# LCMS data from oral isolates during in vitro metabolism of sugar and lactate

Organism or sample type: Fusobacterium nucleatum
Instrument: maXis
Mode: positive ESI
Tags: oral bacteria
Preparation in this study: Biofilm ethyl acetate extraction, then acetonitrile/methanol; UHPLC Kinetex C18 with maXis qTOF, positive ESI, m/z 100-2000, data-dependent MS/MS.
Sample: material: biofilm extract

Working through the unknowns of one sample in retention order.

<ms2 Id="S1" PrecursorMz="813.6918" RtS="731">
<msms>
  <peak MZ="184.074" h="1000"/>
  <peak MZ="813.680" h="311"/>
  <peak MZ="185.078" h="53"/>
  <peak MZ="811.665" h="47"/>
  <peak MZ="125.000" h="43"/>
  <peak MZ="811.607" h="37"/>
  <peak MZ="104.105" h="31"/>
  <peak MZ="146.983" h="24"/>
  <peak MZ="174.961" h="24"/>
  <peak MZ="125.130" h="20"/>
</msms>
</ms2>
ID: Probably SM 42:2;O2, C47H93N2O6P, as [M+H]+. A better scan would help confirm this.
Peaks: m/z 813.680 C47H94N2O6P+ precursor; m/z 125.000 C2H6O4P+

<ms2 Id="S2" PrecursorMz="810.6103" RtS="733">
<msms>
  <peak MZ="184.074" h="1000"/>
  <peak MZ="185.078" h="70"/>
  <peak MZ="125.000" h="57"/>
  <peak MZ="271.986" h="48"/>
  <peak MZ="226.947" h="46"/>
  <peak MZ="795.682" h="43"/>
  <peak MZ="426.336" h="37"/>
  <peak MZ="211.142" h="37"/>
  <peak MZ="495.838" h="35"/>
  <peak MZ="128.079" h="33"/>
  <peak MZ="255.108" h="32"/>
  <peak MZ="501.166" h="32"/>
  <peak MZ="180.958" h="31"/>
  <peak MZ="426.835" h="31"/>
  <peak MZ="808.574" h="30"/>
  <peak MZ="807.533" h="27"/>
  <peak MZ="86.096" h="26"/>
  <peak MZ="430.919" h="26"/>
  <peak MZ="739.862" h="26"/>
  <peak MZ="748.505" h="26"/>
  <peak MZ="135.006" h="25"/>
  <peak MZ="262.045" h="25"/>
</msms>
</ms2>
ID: Probably PC 38:4, C46H84NO8P, as [M+H]+.
Peaks: m/z 125.000 C2H6O4P+

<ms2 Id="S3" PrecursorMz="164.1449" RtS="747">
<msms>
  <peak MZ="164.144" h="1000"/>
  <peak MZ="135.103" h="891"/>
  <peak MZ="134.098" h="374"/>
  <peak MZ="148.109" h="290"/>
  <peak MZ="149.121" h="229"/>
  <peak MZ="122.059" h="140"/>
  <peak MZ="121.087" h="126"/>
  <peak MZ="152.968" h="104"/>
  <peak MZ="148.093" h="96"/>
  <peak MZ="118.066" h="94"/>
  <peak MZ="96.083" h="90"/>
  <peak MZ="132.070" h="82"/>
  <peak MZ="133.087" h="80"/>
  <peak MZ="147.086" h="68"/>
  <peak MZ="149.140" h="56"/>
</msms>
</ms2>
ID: Ion C11H18N+, likely [M+H]+ of C11H17N; structure open. A better scan would help confirm this.

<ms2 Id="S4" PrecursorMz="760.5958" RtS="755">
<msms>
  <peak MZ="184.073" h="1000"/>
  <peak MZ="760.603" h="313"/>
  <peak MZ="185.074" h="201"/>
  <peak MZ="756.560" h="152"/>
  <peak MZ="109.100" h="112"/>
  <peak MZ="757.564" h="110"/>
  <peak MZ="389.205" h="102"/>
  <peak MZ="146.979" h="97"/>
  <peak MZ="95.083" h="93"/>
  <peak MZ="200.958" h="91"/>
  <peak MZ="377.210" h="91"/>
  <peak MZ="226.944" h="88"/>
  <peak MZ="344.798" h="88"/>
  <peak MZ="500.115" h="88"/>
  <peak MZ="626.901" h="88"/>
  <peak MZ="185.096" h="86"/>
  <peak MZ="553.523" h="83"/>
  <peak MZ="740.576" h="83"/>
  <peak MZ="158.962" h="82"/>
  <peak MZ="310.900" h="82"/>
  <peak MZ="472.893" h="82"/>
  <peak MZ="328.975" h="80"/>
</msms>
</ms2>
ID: Ion formula probably C42H83NO8P+. A better scan would help confirm this.
Peaks: m/z 553.523 C35H69O4+; m/z 185.096 C13H13O+; m/z 109.100 C8H13+

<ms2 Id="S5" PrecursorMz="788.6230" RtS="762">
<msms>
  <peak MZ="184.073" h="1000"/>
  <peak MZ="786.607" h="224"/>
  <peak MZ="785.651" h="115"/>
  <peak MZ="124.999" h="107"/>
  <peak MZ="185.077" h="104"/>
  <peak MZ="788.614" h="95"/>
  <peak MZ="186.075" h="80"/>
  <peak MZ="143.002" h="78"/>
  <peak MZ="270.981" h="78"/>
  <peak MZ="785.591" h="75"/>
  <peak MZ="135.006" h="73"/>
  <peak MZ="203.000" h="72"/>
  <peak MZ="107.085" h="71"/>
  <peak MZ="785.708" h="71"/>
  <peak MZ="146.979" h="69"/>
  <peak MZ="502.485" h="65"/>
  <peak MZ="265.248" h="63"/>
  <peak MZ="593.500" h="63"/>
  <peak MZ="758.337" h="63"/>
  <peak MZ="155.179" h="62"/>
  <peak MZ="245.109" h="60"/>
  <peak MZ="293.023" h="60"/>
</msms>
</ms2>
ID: Ion C44H87NO8P+, likely [M+H]+ of C44H86NO8P; structure open. Likely class: Glycerophospholipids.
Peaks: m/z 788.614 C44H87NO8P+ precursor; m/z 502.485 C30H64NO4+; m/z 184.073 C5H15NO4P+; m/z 155.179 C11H23+; m/z 124.999 C2H6O4P+; m/z 107.085 C8H11+

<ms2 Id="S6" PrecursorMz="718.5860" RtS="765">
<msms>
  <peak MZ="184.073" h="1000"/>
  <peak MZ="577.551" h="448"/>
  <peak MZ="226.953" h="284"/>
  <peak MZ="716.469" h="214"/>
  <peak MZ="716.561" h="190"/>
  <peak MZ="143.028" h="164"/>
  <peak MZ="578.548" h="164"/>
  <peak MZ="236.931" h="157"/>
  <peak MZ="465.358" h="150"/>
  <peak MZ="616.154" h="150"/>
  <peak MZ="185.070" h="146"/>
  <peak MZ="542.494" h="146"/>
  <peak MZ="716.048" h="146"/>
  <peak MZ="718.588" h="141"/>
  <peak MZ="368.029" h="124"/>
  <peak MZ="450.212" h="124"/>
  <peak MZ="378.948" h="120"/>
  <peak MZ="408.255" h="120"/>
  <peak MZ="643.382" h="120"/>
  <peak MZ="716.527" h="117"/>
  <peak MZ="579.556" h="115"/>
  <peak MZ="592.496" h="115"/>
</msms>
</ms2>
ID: Ion formula probably C40H81NO7P+. A better scan would help confirm this.

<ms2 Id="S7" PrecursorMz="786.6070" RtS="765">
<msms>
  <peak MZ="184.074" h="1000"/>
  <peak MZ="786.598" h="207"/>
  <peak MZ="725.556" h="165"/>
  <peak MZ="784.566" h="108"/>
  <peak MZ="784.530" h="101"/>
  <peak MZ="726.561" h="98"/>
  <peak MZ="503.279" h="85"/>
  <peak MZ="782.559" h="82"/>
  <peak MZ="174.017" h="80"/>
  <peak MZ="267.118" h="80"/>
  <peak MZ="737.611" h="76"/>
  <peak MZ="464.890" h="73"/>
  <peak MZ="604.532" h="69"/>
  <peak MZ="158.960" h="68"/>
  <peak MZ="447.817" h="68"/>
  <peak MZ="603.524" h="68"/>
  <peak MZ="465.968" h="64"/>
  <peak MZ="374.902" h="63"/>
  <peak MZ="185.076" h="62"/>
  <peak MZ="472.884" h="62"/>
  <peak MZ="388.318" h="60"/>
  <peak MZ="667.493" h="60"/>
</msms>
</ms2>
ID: Ion formula probably C44H85NO8P+. Likely class: Glycerophospholipids.
Peaks: m/z 786.598 C44H85NO8P+ precursor; m/z 604.532 C38H70NO4+ (C6H15O4P lost); m/z 503.279 C25H44O8P+; m/z 388.318 C25H42NO2+; m/z 267.118 C21H15+

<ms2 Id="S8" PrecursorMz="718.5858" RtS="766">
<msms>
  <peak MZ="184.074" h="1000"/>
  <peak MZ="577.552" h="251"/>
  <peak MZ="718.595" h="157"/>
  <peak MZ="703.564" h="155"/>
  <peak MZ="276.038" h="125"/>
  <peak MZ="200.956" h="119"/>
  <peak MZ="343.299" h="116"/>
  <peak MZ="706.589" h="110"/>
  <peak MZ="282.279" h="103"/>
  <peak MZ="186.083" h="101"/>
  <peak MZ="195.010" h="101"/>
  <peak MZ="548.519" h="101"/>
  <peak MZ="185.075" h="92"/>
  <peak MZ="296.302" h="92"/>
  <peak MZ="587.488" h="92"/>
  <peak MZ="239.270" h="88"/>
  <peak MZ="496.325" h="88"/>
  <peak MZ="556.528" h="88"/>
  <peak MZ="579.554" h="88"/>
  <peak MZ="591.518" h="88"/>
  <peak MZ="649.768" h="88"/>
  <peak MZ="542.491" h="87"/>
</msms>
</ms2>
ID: A weak lead: PC O-32:1, C40H80NO7P, [M+H]+. A better scan would help confirm this.
Peaks: m/z 577.552 C38H73O3+ (C2H8NO4P lost); m/z 556.528 C34H70NO4+ (C6H11O3P lost); m/z 343.299 C24H39O+; m/z 282.279 C18H36NO+; m/z 239.270 C17H35+

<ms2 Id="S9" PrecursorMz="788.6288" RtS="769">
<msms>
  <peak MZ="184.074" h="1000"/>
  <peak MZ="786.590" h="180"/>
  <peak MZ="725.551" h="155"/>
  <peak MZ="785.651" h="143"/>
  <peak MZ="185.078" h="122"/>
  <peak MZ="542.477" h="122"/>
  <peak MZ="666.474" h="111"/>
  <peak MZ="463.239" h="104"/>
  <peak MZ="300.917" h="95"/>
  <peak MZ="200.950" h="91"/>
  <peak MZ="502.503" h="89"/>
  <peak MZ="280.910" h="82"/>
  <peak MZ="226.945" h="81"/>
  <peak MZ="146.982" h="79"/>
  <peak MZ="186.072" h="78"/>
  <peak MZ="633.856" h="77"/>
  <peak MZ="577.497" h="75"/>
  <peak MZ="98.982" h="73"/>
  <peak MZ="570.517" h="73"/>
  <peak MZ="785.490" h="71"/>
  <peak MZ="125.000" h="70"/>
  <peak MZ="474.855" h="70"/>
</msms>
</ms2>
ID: Ion C44H87NO8P+, likely [M+H]+ of C44H86NO8P; structure open. Likely class: Glycerophospholipids. A better scan would help confirm this.
Peaks: m/z 725.551 C42H78O7P+ (C2H9NO lost); m/z 542.477 C32H64NO5+; m/z 502.503 C34H64NO+; m/z 463.239 C22H40O8P+; m/z 146.982 C4H4O4P+; m/z 125.000 C2H6O4P+

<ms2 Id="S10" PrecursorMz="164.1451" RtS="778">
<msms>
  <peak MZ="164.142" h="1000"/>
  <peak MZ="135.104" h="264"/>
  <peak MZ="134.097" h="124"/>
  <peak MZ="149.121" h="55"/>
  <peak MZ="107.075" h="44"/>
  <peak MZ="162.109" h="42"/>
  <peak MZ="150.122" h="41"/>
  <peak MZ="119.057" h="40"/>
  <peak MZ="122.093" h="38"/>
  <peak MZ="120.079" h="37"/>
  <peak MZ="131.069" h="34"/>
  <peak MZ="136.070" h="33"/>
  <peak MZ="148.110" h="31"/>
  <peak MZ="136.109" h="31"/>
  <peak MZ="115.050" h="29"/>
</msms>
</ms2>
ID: Ion C11H18N+, likely [M+H]+ of C11H17N; structure open. A better scan would help confirm this.
Peaks: m/z 164.142 C11H18N+ precursor; m/z 148.110 C10H14N+ (CH4 lost); m/z 134.097 C9H12N+ (C2H6 lost); m/z 120.079 C8H10N+ (C3H8 lost)

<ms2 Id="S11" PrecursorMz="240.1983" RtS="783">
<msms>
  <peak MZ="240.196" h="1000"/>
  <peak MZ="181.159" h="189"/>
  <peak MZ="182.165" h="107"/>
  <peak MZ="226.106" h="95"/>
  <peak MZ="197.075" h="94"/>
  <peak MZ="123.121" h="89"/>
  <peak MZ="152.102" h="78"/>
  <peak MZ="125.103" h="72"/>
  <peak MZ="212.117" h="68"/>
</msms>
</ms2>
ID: Ion formula probably C14H26NO2+. A better scan would help confirm this.

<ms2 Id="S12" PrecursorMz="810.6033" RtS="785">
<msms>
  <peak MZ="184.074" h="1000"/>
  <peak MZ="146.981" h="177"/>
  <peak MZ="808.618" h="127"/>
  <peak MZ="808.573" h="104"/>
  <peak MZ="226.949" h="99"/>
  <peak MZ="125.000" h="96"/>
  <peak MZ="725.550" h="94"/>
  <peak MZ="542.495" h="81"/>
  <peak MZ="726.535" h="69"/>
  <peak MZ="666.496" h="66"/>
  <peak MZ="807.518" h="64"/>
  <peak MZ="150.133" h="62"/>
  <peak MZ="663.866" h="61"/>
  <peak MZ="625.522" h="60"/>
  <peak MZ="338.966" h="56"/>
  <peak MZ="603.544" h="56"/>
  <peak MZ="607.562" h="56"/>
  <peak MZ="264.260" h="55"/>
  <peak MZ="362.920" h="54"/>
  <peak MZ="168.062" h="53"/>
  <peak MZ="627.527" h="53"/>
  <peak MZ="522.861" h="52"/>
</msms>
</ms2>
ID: Ion C46H85NO8P+, likely [M+H]+ of C46H84NO8P; structure open. Likely class: Glycerophospholipids.
Peaks: m/z 726.535 C41H77NO7P+ (C5H8O lost); m/z 725.550 C42H78O7P+ (C4H7NO lost); m/z 542.495 C36H64NO2+; m/z 125.000 C2H6O4P+

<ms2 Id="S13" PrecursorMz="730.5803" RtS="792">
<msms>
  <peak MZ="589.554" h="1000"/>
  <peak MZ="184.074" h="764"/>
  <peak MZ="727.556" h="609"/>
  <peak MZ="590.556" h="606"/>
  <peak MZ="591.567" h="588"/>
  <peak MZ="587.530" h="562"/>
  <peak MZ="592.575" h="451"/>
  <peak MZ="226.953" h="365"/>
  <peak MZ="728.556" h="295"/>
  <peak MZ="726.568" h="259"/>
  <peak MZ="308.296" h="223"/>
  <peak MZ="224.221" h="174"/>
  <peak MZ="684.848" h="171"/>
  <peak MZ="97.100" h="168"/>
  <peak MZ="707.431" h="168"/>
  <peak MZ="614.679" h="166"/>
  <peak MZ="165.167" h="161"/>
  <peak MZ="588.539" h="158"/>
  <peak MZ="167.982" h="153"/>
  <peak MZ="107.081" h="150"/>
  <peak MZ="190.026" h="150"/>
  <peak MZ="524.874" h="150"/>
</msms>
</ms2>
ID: Ion formula probably C41H81NO7P+.

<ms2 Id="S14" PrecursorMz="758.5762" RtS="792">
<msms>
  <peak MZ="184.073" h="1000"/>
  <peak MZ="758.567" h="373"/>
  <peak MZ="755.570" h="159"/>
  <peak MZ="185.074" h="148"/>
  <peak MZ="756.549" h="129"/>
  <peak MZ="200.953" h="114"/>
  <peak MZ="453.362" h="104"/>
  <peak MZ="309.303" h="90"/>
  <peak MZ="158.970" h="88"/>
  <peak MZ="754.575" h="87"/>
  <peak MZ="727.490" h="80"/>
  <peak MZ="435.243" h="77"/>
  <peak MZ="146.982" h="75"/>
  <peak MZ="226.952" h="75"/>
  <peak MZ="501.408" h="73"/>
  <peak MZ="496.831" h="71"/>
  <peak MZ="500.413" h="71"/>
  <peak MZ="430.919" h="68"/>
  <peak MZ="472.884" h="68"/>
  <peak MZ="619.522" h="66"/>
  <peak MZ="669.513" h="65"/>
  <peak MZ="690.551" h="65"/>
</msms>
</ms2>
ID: Ion C42H81NO8P+, likely [M+H]+ of C42H80NO8P; structure open.
Peaks: m/z 758.567 C42H81NO8P+ precursor; m/z 184.073 C5H15NO4P+; m/z 158.970 CH4O7P+; m/z 146.982 C4H4O4P+

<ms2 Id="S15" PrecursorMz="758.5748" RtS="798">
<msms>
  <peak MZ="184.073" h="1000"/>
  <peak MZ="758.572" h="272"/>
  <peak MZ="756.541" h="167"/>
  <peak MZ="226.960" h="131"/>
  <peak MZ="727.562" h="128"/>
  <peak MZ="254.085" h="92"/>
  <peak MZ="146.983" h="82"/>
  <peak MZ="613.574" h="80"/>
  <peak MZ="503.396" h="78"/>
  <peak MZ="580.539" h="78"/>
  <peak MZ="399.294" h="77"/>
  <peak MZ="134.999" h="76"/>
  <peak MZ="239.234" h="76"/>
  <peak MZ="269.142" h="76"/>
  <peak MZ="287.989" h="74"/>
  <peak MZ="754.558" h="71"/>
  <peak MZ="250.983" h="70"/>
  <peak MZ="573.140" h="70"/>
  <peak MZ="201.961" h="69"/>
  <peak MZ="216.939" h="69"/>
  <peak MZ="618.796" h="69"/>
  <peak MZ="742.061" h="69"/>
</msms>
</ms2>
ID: Probably PC 34:2, C42H80NO8P, as [M+H]+.
Peaks: m/z 758.572 C42H81NO8P+ precursor; m/z 613.574 C38H77O5+ (C4H4NO3P lost); m/z 580.539 C40H70NO+ (C2H11O7P lost); m/z 239.234 C16H31O+; m/z 146.983 C4H4O4P+

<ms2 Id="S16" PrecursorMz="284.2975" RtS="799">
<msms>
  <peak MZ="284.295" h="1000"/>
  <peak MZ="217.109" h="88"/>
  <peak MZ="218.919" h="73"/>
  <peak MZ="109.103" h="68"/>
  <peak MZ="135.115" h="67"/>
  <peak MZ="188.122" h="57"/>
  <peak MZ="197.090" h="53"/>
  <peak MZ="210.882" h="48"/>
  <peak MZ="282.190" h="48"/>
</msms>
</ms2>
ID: Ion formula probably C18H38NO+. A better scan would help confirm this.

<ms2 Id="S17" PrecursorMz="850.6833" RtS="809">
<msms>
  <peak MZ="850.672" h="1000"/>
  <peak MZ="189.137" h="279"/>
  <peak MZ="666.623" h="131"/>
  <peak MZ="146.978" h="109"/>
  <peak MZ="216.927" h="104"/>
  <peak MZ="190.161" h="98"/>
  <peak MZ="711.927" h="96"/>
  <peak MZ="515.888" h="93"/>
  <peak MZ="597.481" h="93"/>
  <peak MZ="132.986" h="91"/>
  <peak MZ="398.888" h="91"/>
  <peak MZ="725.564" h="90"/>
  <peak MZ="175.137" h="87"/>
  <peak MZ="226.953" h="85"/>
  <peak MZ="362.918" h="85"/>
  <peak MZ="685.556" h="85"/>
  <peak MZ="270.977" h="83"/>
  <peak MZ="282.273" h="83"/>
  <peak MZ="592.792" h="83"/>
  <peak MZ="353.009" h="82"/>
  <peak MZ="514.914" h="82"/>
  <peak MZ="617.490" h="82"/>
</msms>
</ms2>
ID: Composition C48H93NNaO9+; not identified further. Another ion of the same compound would help confirm this.

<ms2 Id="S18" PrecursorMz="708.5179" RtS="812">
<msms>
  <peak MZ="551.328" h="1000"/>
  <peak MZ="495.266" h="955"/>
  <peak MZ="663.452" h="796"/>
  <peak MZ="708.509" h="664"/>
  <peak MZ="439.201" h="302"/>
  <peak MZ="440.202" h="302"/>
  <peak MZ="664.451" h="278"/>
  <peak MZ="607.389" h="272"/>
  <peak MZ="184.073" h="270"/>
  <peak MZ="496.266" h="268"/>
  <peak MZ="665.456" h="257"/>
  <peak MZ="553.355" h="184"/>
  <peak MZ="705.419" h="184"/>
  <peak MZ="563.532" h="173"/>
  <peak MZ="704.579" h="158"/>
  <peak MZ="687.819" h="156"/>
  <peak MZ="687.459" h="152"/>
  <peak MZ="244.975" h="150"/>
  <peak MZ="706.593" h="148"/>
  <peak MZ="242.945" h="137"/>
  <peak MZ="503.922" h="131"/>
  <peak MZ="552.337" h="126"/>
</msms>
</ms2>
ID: Precursor loses C2H7N to 663.452. Formula candidates: C37H75NO9P+ 0.22. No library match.

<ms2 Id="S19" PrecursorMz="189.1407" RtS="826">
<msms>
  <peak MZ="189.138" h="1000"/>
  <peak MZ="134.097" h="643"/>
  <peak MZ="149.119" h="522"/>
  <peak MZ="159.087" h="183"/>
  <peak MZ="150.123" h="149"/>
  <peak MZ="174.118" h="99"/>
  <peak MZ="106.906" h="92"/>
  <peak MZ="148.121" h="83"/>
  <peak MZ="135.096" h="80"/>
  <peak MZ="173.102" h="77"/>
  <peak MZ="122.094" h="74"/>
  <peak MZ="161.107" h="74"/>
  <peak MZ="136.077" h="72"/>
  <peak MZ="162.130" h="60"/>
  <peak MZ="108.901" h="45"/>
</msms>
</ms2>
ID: Ion C12H17N2+, likely [M+H]+ of C12H16N2; structure open. A better scan would help confirm this.
Peaks: m/z 189.138 C12H17N2+ precursor; m/z 161.107 C10H13N2+ (C2H4 lost); m/z 134.097 C9H12N+ (C3H5N lost); m/z 122.094 C8H12N+ (C4H5N lost)
Ranked candidates for C12H16N2 [M+H]+: 2-(N,2,4,6-tetramethylanilino)acetonitrile, Cc1cc(C)c(N(C)CC#N)c(C)c1, p=27%; other, p=73%

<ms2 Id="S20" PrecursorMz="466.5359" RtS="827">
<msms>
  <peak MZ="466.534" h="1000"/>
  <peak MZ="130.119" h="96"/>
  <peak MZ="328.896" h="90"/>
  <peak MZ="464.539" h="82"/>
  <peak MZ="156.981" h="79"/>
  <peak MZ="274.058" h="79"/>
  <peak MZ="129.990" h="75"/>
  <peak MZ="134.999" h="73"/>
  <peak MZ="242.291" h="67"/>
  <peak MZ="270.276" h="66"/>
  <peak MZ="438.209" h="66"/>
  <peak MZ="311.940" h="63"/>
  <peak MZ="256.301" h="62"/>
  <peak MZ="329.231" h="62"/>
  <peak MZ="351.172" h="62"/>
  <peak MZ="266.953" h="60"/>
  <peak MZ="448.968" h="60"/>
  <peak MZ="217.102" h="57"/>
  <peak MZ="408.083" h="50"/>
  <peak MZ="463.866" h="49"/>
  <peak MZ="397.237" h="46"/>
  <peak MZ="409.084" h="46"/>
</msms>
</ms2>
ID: Ion formula probably C32H68N+. A better scan would help confirm this.

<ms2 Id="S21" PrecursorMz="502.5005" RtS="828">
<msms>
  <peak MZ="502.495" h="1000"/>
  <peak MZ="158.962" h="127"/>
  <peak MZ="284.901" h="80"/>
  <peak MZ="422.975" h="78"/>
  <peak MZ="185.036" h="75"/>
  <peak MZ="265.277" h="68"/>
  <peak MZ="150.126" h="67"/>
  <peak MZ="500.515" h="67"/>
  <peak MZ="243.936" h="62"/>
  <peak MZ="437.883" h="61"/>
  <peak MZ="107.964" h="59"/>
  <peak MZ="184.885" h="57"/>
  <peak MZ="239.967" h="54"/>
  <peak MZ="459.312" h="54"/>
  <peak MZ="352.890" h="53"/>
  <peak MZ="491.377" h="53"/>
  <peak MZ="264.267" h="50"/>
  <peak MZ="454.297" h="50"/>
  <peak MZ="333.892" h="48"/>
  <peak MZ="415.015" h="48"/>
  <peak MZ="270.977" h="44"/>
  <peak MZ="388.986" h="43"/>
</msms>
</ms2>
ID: Ion formula probably C32H65NNaO+. Another ion of the same compound would help confirm this.

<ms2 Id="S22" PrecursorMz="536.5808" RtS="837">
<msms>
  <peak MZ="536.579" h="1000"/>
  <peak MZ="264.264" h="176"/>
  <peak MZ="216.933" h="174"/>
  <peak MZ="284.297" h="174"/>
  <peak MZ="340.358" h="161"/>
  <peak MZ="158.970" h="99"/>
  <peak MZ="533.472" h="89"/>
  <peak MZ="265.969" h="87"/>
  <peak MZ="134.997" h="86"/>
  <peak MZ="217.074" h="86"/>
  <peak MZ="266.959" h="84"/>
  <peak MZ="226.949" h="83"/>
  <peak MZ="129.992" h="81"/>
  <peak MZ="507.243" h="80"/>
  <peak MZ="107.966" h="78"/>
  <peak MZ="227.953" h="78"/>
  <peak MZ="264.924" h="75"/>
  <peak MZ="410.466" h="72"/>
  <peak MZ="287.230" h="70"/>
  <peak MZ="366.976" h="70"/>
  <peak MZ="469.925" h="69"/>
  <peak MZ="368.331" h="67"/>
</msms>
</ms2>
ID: Ion formula probably C36H74NO+. A better scan would help confirm this.
